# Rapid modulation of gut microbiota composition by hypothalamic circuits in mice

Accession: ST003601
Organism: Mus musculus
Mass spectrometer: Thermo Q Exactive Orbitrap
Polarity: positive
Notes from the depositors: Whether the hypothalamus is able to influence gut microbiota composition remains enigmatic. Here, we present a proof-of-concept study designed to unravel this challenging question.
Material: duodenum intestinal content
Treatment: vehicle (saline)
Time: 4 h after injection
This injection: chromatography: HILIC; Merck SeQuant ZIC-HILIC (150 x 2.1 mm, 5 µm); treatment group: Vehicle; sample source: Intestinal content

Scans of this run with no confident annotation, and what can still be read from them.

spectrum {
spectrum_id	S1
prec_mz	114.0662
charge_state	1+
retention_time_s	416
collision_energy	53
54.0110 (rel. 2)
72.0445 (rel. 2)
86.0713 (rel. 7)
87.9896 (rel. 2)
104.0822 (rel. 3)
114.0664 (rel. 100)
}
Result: Likely formula C4H7N3O ([M+H]+, ion C4H8N3O+). Estimated probability 0.88.
Possible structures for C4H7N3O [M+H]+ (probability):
  Creatinine, Cn1cc(O)nc1N (0.29)
  not listed (0.71)
Peaks:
  114.0664 = C4H8N3O+ precursor
  86.0713 = C3H8N3+
  72.0445 = C3H6NO+

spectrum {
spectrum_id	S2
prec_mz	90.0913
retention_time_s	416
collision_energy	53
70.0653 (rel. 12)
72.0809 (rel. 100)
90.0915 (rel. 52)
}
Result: Likely Dimethylethanolamine, CN(C)CCO (C4H11NO, [M+H]+). Likely class: Organonitrogen compounds. Estimated probability 0.77.
Possible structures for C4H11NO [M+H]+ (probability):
  Dimethylethanolamine, CN(C)CCO (0.77)
  not listed (0.23)
Peaks:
  90.0915 = C4H12NO+ precursor
  72.0809 = C4H10N+

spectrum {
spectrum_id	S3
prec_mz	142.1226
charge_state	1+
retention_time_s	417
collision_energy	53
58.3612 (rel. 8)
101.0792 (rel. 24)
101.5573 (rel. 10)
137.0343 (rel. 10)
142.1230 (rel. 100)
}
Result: Ion formula C8H16NO+; adduct and structure open. This scan alone may not settle the call.

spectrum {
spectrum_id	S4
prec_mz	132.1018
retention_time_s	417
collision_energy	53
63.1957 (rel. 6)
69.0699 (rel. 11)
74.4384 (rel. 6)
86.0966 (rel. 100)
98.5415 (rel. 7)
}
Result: Tentatively Isoleucine, CCC(C)C(N)C(=O)O or a related isomer (C6H13NO2, [M+H]+). Likely class: Carboxylic acids and derivatives. Estimated probability 0.53.
Possible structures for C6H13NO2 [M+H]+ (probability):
  Isoleucine, CCC(C)C(N)C(=O)O (0.26)
  Leucine, CC(C)CC(N)C(=O)O (0.09)
  Norleucine, CCCCC(N)C(=O)O (0.03)
  not listed (0.62)
Peaks:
  86.0966 = C5H12N+
  69.0699 = C5H9+

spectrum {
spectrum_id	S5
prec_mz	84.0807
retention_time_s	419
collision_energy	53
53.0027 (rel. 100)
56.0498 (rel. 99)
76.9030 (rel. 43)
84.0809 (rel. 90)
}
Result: Ion formula C5H10N+; adduct and structure open. The spectrum may be mixed.

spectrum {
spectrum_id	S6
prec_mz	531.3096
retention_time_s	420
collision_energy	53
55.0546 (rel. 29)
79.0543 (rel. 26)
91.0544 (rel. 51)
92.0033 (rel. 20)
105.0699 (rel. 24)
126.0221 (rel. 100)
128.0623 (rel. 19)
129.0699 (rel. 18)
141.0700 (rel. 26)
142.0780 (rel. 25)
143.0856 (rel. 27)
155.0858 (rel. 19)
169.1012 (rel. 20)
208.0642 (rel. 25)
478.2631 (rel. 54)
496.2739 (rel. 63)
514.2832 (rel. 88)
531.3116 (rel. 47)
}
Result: Tentatively CC(CCC(=O)NCCS(=O)(=O)O)C1CCC2C3C(O)CC4CC(O)CCC4(C)C3CC(=O)C12C or a related isomer (C26H43NO7S, [M+NH4]+). Estimated probability 0.56.
Peaks:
  531.3116 = C26H47N2O7S+ precursor
  514.2832 = C26H44NO7S+
  496.2739 = C26H42NO6S+
  478.2631 = C26H40NO5S+
  208.0642 = C7H14NO4S+
  169.1012 = C13H13+
  155.0858 = C12H11+
  143.0856 = C11H11+
  142.0780 = C11H10+•
  141.0700 = C11H9+
  129.0699 = C10H9+
  128.0623 = C10H8+•
  126.0221 = C2H8NO3S+
  105.0699 = C8H9+
  91.0544 = C7H7+
  79.0543 = C6H7+
  55.0546 = C4H7+

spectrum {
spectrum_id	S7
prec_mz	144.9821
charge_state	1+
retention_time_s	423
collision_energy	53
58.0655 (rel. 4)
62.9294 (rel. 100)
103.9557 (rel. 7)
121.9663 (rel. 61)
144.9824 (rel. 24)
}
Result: Reads as inorganic or metal-containing ion. Estimated probability 0.80.

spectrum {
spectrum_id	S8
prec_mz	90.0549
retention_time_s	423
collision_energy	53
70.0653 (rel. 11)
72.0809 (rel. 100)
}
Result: Ion formula C3H8NO2+; adduct and structure open. Much of the strong signal is not assigned to this ion. The spectrum may be mixed.

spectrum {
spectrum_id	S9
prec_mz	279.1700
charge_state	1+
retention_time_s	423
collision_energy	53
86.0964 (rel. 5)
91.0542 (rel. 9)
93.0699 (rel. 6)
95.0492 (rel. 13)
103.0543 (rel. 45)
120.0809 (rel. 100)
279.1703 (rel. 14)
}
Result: Tentatively 2-[[(2S)-2-amino-3-phenylpropanoyl]amino]hexanoic acid, CCCCC(NC(=O)C(N)Cc1ccccc1)C(=O)O or a related isomer (C15H22N2O3, [M+H]+). Likely class: Carboxylic acids and derivatives. Estimated probability 0.52.
Peaks:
  279.1703 = C15H23N2O3+ precursor
  120.0809 = C8H10N+
  103.0543 = C8H7+
  95.0492 = C6H7O+
  93.0699 = C7H9+
  91.0542 = C7H7+
  86.0964 = C5H12N+

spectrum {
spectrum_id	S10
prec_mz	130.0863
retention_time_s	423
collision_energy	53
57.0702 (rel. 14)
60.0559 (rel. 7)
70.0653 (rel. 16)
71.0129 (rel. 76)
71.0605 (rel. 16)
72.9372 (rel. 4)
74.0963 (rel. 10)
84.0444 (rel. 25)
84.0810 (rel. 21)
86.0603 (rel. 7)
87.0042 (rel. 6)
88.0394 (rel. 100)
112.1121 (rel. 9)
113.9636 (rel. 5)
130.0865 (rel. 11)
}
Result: Likely formula C6H11NO2 ([M+H]+, ion C6H12NO2+). Estimated probability 0.85. The spectrum may be mixed.
Possible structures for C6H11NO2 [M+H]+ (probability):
  2-imino-4-methylpentanoic acid, CC(C)CC(=N)C(=O)O (0.04)
  3-oxo-N-propan-2-ylpropanamide, CC(C)NC(=O)CC=O (0.04)
  3-(propylamino)prop-2-enoic acid, CCCNC=CC(=O)O (0.04)
  not listed (0.88)
Peaks:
  130.0865 = C6H12NO2+ precursor
  88.0394 = C3H6NO2+
  86.0603 = C4H8NO+
  84.0810 = C5H10N+
  84.0444 = C4H6NO+
  74.0963 = C4H12N+
  71.0129 = C3H3O2+
  70.0653 = C4H8N+
  57.0702 = C4H9+

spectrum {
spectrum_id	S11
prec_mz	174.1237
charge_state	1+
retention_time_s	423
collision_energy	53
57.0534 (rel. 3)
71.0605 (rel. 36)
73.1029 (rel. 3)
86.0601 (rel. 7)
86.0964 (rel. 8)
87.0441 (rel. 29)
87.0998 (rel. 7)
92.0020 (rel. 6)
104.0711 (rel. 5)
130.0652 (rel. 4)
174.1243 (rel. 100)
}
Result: Likely formula C7H15N3O2 ([M+H]+, ion C7H16N3O2+). Likely class: Carboxylic acids and derivatives. Estimated probability 0.85.
Peaks:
  174.1243 = C7H16N3O2+ precursor
  104.0711 = C4H10NO2+
  87.0441 = C4H7O2+
  86.0964 = C5H12N+
  86.0601 = C4H8NO+
  71.0605 = C3H7N2+

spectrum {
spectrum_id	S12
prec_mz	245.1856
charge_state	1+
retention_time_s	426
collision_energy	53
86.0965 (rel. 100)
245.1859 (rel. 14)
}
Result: Tentatively H-Leu-Ile-OH, CCC(C)C(NC(=O)C(N)CC(C)C)C(=O)O or a related isomer (C12H24N2O3, [M+H]+). Likely class: Carboxylic acids and derivatives. Estimated probability 0.52.
Possible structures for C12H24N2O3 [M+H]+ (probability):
  Isoleucylisoleucine, CCC(C)C(N)C(=O)NC(C(=O)O)C(C)CC (0.06)
  Leucylleucine, CC(C)CC(N)C(=O)NC(CC(C)C)C(=O)O (0.05)
  H-Leu-Ile-OH, CCC(C)C(NC(=O)C(N)CC(C)C)C(=O)O (0.05)
  H-Ile-Leu-OH, CCC(C)C(N)C(=O)NC(CC(C)C)C(=O)O (0.04)
  not listed (0.80)
Peaks:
  245.1859 = C12H25N2O3+ precursor
  86.0965 = C5H12N+

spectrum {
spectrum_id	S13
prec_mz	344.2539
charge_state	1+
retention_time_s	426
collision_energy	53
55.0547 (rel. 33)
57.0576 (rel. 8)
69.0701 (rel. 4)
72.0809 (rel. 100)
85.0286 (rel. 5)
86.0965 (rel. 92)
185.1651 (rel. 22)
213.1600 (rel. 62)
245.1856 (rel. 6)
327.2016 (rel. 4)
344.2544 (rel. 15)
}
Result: Tentatively Val-Ile-Ile, CCC(C)C(NC(=O)C(NC(=O)C(N)C(C)C)C(C)CC)C(=O)O or a related isomer (C17H33N3O4, [M+H]+). Likely class: Polypeptides. Estimated probability 0.51.
Peaks:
  344.2544 = C17H34N3O4+ precursor
  245.1856 = C12H25N2O3+
  213.1600 = C11H21N2O2+
  185.1651 = C10H21N2O+
  86.0965 = C5H12N+
  85.0286 = C4H5O2+
  72.0809 = C4H10N+
  69.0701 = C5H9+
  55.0547 = C4H7+

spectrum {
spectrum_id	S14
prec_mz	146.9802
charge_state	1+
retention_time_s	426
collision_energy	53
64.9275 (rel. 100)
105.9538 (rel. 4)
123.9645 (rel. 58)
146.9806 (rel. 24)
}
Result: Reads as inorganic or metal-containing ion. Estimated probability 0.80.

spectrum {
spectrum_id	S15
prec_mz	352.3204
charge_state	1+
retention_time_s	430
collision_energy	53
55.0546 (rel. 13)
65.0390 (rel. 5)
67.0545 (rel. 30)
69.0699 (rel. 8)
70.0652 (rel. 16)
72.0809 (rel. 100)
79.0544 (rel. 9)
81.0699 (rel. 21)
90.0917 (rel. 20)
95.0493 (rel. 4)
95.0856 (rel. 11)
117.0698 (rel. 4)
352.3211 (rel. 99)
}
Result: Tentatively 2-(dimethylamino)ethyl (9Z,12Z)-octadeca-9,12-dienoate, CCCCCC=CCC=CCCCCCCCC(=O)OCCN(C)C or a related isomer (C22H41NO2, [M+H]+). Likely class: Fatty Acyls. Estimated probability 0.55.
Possible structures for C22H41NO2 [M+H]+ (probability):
  2-(dimethylamino)ethyl (9Z,12Z)-octadeca-9,12-dienoate, CCCCCC=CCC=CCCCCCCCC(=O)OCCN(C)C (0.55)
  N-(1-hydroxybutan-2-yl)octadeca-9,12-dienamide, CCCCCC=CCC=CCCCCCCCC(=O)NC(CC)CO (0.05)
  not listed (0.40)
Peaks:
  352.3211 = C22H42NO2+ precursor
  117.0698 = C9H9+
  95.0856 = C7H11+
  95.0493 = C6H7O+
  90.0917 = C4H12NO+
  81.0699 = C6H9+
  79.0544 = C6H7+
  72.0809 = C4H10N+
  70.0652 = C4H8N+
  69.0699 = C5H9+
  67.0545 = C5H7+
  65.0390 = C5H5+
  55.0546 = C4H7+

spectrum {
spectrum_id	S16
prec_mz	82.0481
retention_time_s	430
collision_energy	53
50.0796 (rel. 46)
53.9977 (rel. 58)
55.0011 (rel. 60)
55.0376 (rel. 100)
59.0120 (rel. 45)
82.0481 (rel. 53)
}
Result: Ion formula C4H5N2+; adduct and structure open. The selected precursor is its M+1 isotope peak.

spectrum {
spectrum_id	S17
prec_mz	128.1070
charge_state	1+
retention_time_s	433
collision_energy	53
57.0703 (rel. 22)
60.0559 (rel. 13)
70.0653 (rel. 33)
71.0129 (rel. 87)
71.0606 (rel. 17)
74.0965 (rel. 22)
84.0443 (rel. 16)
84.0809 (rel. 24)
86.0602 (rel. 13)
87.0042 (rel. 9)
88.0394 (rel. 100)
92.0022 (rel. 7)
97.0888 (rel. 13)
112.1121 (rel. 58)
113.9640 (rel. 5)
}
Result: Ion formula C7H14NO+; adduct and structure open.

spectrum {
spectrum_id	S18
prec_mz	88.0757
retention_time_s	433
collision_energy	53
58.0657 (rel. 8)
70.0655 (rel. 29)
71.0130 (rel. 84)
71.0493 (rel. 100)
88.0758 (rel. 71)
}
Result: Likely formula C4H9NO ([M+H]+, ion C4H10NO+). Estimated probability 0.84.
Peaks:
  88.0758 = C4H10NO+ precursor
  71.0493 = C4H7O+
  70.0655 = C4H8N+
  58.0657 = C3H8N+

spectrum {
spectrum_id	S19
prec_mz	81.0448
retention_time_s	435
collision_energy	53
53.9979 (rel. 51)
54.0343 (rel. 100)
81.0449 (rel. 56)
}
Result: Likely formula C4H4N2 ([M+H]+, ion C4H5N2+). Estimated probability 0.87.
Possible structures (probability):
  Pyrimidine, c1cncnc1 as [M+H]+ (0.34)
  1H-imidazol-5-ylmethanol, OCc1cnc[nH]1 as [M+H-H2O]+ (0.07)
  Pyrazine, c1cnccn1 as [M+H]+ (0.03)
  not listed (0.56)
Peaks:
  81.0449 = C4H5N2+ precursor
  54.0343 = C3H4N+

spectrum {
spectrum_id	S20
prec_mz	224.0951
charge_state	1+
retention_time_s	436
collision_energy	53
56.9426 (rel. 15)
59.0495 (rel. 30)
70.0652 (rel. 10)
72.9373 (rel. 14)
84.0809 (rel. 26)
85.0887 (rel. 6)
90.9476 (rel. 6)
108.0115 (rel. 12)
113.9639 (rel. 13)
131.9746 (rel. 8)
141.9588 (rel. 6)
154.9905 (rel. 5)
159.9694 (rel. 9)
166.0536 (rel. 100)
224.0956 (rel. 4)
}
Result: Low-mass fragments fit 84.0809 C5H10N+, 70.0652 C4H8N+, 59.0495 C3H7O+. Often a marker: 84.0809 (lysine or pipecolate immonium); isomers are possible.

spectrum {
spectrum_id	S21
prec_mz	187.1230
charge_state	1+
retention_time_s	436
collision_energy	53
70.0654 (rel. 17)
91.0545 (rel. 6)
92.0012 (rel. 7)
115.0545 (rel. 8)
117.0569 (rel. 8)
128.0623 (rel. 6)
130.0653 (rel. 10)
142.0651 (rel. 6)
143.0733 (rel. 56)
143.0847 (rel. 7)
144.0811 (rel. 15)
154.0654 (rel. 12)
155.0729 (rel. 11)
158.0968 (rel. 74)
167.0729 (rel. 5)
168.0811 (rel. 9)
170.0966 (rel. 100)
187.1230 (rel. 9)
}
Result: [M+H]+ of C12H14N2; best candidate, uncertain: Tetrahydroharman, CC1NCCc2c1[nH]c1ccccc21. Estimated probability 0.61.
Possible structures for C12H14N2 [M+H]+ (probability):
  Tetrahydroharman, CC1NCCc2c1[nH]c1ccccc21 (0.61)
  1-methyl-2,3,4,5-tetrahydro-1H-pyrido[4,3-b]indole, CC1NCCc2[nH]c3ccccc3c21 (0.06)
  not listed (0.33)
Peaks:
  187.1230 = C12H15N2+ precursor
  170.0966 = C12H12N+
  158.0968 = C11H12N+
  155.0729 = C11H9N+•
  144.0811 = C10H10N+
  143.0733 = C10H9N+•
  142.0651 = C10H8N+
  130.0653 = C9H8N+
  115.0545 = C9H7+
  91.0545 = C7H7+
  70.0654 = C4H8N+

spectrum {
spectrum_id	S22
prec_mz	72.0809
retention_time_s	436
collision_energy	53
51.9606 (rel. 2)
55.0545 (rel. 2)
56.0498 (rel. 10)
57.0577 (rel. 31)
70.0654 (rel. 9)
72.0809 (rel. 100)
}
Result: Ion formula C4H10N+; adduct and structure open. Estimated probability 1.00.
Peaks:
  72.0809 = C4H10N+ precursor
  56.0498 = C3H6N+
  55.0545 = C4H7+

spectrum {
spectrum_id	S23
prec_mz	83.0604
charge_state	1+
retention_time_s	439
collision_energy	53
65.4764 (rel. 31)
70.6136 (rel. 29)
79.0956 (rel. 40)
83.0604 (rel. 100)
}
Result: Ion formula C4H7N2+; adduct and structure open. This scan alone may not settle the call. Much of the strong signal is not assigned to this ion.

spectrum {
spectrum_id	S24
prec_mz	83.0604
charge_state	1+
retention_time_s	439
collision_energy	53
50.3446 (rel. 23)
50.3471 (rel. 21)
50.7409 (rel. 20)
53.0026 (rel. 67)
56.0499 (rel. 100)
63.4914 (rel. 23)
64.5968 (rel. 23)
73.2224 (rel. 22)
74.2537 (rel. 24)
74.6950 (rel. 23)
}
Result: Likely formula C4H6N2 ([M+H]+, ion C4H7N2+). Much of the strong signal is not assigned to this ion.

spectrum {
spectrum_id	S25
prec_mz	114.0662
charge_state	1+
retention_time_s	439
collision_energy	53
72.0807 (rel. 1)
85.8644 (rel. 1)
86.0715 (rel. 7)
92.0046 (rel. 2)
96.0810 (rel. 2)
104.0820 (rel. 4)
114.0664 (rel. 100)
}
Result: Ion formula C4H8N3O+; adduct and structure open. This scan alone may not settle the call.
